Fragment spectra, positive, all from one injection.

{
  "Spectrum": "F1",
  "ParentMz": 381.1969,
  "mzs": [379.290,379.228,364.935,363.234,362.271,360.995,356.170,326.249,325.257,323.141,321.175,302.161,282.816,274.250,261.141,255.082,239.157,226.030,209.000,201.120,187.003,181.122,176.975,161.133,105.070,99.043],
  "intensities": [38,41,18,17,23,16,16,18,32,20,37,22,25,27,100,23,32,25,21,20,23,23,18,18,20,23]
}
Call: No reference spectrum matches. Formula: undetermined. Losses from the precursor: C2H4O2 to 321.175. By mass alone: 161.133 C12H17+, 105.070 C8H9+. Retention 4.8 min.

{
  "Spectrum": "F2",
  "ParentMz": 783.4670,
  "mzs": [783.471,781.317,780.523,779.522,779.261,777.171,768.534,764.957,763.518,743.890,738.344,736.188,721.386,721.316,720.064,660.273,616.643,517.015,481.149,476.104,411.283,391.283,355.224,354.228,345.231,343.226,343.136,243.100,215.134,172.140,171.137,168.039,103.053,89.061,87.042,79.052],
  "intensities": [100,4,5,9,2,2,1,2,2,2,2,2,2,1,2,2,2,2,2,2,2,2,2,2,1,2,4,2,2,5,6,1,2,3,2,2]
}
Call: Tentative composition C36H72NaO16+. This scan alone may not settle the call. Retention 5.1 min.

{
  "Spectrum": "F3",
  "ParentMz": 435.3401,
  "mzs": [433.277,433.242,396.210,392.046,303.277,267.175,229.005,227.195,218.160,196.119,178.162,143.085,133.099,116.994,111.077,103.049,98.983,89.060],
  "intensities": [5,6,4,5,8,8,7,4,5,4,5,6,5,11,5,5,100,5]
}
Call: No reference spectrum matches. Formula: undetermined. By mass alone: 143.085 C11H11+, 89.060 C4H9O2+. Retention 7.8 min.

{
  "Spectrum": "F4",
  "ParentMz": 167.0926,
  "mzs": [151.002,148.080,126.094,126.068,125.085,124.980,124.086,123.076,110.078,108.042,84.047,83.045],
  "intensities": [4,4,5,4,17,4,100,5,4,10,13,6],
  "assignment": ["","","","","","","C6H10N3+ (HNCO lost)","","","","",""]
}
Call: Tentative composition C7H11N4O+. This scan alone may not settle the call. Estimated probability 0.61. Retention 10.2 min.

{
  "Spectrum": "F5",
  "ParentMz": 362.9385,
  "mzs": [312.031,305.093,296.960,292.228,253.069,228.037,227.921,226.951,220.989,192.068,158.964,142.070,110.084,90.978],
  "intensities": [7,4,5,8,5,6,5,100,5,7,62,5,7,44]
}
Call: Reads as inorganic or metal-containing ion. Estimated probability 0.80. Retention 10.3 min.

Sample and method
Organism: Homo sapiens
Mass spectrometer: maXis
Study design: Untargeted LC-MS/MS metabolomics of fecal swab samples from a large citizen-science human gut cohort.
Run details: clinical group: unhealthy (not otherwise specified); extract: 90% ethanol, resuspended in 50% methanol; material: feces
Dataset: AmericanGut3K dataset
Tags: Fecal
Accession: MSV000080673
